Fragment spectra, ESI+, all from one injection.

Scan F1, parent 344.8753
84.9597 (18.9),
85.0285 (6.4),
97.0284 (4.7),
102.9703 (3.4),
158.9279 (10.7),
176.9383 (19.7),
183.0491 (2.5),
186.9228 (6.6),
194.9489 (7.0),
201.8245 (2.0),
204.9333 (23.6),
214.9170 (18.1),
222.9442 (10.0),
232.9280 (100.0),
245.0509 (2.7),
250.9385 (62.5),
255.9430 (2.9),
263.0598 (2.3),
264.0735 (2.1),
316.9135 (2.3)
Likely inorganic or metal-containing ion. Retention time: 16 s.

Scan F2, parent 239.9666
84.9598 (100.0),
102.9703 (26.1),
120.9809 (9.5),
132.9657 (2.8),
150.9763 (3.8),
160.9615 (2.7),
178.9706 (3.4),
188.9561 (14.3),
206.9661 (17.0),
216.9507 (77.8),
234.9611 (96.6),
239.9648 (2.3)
Likely inorganic or metal-containing ion. Retention time: 18 s.

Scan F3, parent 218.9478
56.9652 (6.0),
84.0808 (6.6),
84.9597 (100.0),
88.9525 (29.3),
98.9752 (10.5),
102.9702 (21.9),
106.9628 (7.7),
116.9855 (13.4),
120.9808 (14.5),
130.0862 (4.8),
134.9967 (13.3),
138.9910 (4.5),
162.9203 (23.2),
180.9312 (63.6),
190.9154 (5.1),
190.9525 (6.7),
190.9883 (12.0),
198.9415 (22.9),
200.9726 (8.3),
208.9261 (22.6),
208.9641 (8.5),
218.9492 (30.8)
Likely inorganic or metal-containing ion. Retention time: 19 s.

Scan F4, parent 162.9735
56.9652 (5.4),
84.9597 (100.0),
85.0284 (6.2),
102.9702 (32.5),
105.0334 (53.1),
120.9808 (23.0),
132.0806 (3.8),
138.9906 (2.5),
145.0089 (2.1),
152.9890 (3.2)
Likely inorganic or metal-containing ion. Retention time: 21 s.

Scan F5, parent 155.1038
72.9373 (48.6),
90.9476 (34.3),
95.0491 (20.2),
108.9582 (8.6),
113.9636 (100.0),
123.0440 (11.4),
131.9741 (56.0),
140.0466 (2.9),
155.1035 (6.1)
Fragments with one fitting formula: 95.0491 C6H7O+. Retention time: 159 s.

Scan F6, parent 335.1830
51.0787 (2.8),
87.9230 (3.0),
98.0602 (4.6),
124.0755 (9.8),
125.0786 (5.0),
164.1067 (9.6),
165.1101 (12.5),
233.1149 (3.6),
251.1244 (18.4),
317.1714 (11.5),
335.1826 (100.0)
Precursor loses H2O to 317.1714. Fragments with one fitting formula: 164.1067 C10H14NO+, 124.0755 C7H10NO+, 98.0602 C5H8NO+. Retention time: 178 s.

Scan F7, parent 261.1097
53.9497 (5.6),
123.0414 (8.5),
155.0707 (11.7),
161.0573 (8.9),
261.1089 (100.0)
Ion formula probably C13H18NaO4+. Retention time: 185 s.
Peak assignments: 261.1089: C13H18NaO4+ (precursor); 161.0573: C8H10NaO2+; 155.0707: C8H11O3+; 123.0414: C5H8NaO2+

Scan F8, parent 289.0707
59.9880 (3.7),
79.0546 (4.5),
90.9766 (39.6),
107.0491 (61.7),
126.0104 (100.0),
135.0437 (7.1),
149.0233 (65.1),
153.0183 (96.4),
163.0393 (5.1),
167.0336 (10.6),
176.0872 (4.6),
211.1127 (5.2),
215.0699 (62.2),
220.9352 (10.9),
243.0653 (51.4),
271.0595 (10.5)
Likely Dihydrokaempferol, O=C1c2c(O)cc(O)cc2OC(c2ccc(O)cc2)C1O or a close isomer (C15H12O6, [M+H]+). Retention time: 202 s.
Candidates for C15H12O6 [M+H]+, with the chance of each: Dihydrokaempferol, O=C1c2c(O)cc(O)cc2OC(c2ccc(O)cc2)C1O, p=0.48; not listed, p=0.52
Peak assignments: 271.0595: C15H11O5+; 243.0653: C14H11O4+; 215.0699: C13H11O3+; 167.0336: C8H7O4+; 163.0393: C9H7O3+; 153.0183: C7H5O4+; 149.0233: C8H5O3+; 135.0437: C8H7O2+; 107.0491: C7H7O+; 79.0546: C6H7+

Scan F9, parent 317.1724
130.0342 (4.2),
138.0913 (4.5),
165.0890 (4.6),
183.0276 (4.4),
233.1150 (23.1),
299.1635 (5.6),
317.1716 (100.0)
Ion formula probably C17H26NaO4+. Retention time: 206 s.
Peak assignments: 317.1716: C17H26NaO4+ (precursor); 233.1150: C12H18NaO3+; 165.0890: C8H14NaO2+

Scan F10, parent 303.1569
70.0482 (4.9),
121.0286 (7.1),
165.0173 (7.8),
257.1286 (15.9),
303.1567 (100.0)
Ion formula C16H24NaO4+; adduct and structure open. This ion alone may not settle the call. Retention time: 215 s.

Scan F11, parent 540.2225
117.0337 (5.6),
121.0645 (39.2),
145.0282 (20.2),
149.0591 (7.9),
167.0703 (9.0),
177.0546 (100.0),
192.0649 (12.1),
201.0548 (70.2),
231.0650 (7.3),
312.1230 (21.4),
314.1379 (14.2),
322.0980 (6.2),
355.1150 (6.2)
Tentatively COc1cc(C=CC(=O)NCCc2ccc(O)cc2)ccc1OC(CO)C(O)c1cc(OC)c(O)c(OC)c1 (C29H33NO9, [M+H]+). Retention time: 220 s.
Candidates for C29H33NO9 [M+H]+, with the chance of each: COc1cc(C=CC(=O)NCCc2ccc(O)cc2)ccc1OC(CO)C(O)c1cc(OC)c(O)c(OC)c1, p=0.66; not listed, p=0.34
Peak assignments: 314.1379: C18H20NO4+; 312.1230: C18H18NO4+; 231.0650: C13H11O4+; 201.0548: C12H9O3+; 192.0649: C10H10NO3+; 177.0546: C10H9O3+; 167.0703: C9H11O3+; 149.0591: C9H9O2+; 145.0282: C9H5O2+; 121.0645: C8H9O+; 117.0337: C8H5O+

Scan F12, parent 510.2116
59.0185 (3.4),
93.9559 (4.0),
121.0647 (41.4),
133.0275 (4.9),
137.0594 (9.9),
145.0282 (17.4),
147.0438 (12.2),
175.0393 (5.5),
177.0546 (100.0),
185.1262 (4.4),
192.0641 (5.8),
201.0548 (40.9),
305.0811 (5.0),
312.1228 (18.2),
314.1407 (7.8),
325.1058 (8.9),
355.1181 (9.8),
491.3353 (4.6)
[M+H]+ of C28H31NO8, probably Erythro-canabisine H, COc1cc(C(O)C(CO)Oc2ccc(C=CC(=O)NCCc3ccc(O)cc3)cc2OC)ccc1O. Retention time: 221 s.
Candidates for C28H31NO8 [M+H]+, with the chance of each: Erythro-canabisine H, COc1cc(C(O)C(CO)Oc2ccc(C=CC(=O)NCCc3ccc(O)cc3)cc2OC)ccc1O, p=0.75; not listed, p=0.25
Peak assignments: 355.1181: C20H19O6+; 312.1228: C18H18NO4+ (piece *Oc1ccc(C=CC(=O)NCCc2ccc(O)cc2)cc1OC); 305.0811: C19H13O4+; 201.0548: C12H9O3+; 177.0546: C10H9O3+ feruloyl acylium; 175.0393: C10H7O3+; 147.0438: C9H7O2+ coumaroyl acylium; 145.0282: C9H5O2+; 137.0594: C8H9O2+; 133.0275: C8H5O2+; 121.0647: C8H9O+ (piece *CCc1ccc(O)cc1)

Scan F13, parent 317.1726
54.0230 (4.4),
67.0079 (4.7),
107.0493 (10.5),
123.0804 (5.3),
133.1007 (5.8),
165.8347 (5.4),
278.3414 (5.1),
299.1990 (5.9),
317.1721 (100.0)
Ion formula C17H26NaO4+; adduct and structure open. This ion alone may not settle the call. Retention time: 229 s.

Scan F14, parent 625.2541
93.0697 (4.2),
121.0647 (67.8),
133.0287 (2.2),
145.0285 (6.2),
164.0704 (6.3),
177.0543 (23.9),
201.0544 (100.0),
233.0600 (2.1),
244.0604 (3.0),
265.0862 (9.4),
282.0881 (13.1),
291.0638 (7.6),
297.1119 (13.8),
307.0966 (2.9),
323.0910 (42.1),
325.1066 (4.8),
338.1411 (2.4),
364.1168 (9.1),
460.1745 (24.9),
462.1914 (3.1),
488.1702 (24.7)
Tentatively Cannabisin D, COc1cc(C2c3cc(O)c(OC)cc3C=C(C(=O)NCCc3ccc(O)cc3)C2C(=O)NCCc2ccc(O)cc2)ccc1O or a related isomer (C36H36N2O8, [M+H]+). Retention time: 244 s.
Candidates for C36H36N2O8 [M+H]+, with the chance of each: Cannabisin D, COc1cc(C2c3cc(O)c(OC)cc3C=C(C(=O)NCCc3ccc(O)cc3)C2C(=O)NCCc2ccc(O)cc2)ccc1O, p=0.32; COc1cc(C2c3cc(O)c(OC)cc3C(=CC(=O)NCCc3ccc(O)cc3)C2C(=O)NCCc2ccc(O)cc2)ccc1O, p=0.08; Grossamide or its isomer, COc1cc(C2Oc3c(OC)cc(C=CC(=O)NCCc4ccc(O)cc4)cc3C2C(=O)NCCc2ccc(O)cc2)ccc1O, p=0.06; Heliotropamide, COc1cc(C=C2C(=O)N(CCc3ccc(O)cc3)C(c3ccc(O)c(OC)c3)C2C(=O)NCCc2ccc(O)cc2)ccc1O, p=0.03; COc1cc(C=C(C(=O)NCCc2ccc(O)cc2)C(=Cc2ccc(O)c(OC)c2)C(=O)NCCc2ccc(O)cc2)ccc1O, p=0.03; not listed, p=0.48
Peak assignments: 488.1702: C28H26NO7+; 460.1745: C27H26NO6+; 364.1168: C21H18NO5+; 325.1066: C19H17O5+; 323.0910: C19H15O5+; 297.1119: C18H17O4+; 282.0881: C17H14O4+•; 265.0862: C17H13O3+; 201.0544: C12H9O3+; 177.0543: C10H9O3+; 164.0704: C9H10NO2+; 145.0285: C9H5O2+; 121.0647: C8H9O+; 93.0697: C7H9+

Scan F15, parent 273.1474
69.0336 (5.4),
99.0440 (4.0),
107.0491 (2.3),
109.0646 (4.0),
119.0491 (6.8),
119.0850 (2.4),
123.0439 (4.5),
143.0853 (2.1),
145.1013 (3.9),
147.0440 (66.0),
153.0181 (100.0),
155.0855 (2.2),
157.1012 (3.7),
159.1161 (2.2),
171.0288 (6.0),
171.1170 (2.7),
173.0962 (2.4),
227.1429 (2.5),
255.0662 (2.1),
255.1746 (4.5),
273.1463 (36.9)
Ion formula probably C17H21O3+. This scan alone may not settle the call. Retention time: 248 s.

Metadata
Source given for the study: environmental samples
MS platform: Q Exactive
Method: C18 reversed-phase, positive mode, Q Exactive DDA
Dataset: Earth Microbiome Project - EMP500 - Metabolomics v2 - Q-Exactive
